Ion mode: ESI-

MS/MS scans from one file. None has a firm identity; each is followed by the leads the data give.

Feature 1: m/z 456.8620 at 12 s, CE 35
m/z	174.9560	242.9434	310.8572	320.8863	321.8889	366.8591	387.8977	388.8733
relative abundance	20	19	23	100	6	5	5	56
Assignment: Likely inorganic or metal-containing ion. Confidence 0.80.

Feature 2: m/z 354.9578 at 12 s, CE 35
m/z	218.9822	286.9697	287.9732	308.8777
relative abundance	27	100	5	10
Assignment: Likely inorganic or metal-containing ion. Confidence 0.80.

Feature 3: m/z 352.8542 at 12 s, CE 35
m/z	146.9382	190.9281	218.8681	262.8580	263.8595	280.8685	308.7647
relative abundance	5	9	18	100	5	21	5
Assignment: Likely inorganic or metal-containing ion. Confidence 0.80.

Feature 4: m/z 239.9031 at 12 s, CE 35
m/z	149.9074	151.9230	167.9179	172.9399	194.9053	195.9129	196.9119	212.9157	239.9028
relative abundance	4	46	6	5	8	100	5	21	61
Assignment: Likely inorganic or metal-containing ion. Confidence 0.80.

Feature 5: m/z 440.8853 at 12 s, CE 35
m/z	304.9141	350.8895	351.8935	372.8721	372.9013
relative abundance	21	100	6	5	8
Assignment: Likely inorganic or metal-containing ion. Confidence 0.80.

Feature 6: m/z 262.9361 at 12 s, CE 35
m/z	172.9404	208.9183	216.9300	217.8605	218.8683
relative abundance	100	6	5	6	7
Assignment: Likely inorganic or metal-containing ion. Confidence 0.80.

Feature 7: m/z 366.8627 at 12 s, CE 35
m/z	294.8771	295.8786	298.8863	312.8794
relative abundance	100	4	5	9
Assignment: Likely inorganic or metal-containing ion. Confidence 0.80.

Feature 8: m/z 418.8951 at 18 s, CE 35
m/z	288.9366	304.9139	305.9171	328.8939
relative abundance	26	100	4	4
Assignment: Likely inorganic or metal-containing ion. Confidence 0.80.

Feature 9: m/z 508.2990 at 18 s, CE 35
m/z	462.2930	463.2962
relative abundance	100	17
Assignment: Best ion formula, uncertain: C21H42N5O9-. Confidence 0.54.
Peak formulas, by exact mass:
- m/z 462.2930 C20H40N5O7- (loss of CH2O2)

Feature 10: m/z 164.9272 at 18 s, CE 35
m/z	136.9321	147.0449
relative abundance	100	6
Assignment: Likely inorganic or metal-containing ion. Confidence 0.80.

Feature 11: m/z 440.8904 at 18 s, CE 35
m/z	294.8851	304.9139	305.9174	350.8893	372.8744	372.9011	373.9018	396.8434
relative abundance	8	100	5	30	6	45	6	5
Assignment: Likely inorganic or metal-containing ion. Confidence 0.80.

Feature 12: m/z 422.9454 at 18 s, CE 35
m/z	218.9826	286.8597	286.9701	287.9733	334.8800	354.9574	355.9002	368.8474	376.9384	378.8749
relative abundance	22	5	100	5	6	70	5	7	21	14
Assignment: Likely inorganic or metal-containing ion. Confidence 0.80.

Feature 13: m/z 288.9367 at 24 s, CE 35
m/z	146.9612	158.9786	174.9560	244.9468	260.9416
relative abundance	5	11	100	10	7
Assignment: Likely inorganic or metal-containing ion. Confidence 0.80.

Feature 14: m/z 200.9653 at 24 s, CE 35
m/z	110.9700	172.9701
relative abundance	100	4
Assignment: Likely inorganic or metal-containing ion. Confidence 0.80.

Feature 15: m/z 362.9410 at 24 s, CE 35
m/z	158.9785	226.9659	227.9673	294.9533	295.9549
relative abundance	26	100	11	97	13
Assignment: Likely inorganic or metal-containing ion. Confidence 0.65.

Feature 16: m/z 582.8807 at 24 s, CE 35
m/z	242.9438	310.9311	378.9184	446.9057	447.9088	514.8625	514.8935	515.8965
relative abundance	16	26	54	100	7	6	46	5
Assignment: Likely inorganic or metal-containing ion. Confidence 0.80.

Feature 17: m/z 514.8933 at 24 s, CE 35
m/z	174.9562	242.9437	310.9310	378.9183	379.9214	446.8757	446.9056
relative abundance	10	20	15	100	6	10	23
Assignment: Likely inorganic or metal-containing ion. Confidence 0.80.

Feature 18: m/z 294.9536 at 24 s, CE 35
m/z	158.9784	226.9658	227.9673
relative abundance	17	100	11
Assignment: Likely inorganic or metal-containing ion. Confidence 0.80.

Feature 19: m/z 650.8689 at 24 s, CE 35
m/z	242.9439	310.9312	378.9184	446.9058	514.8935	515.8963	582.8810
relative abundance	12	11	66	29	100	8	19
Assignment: Likely inorganic or metal-containing ion. Confidence 0.80.
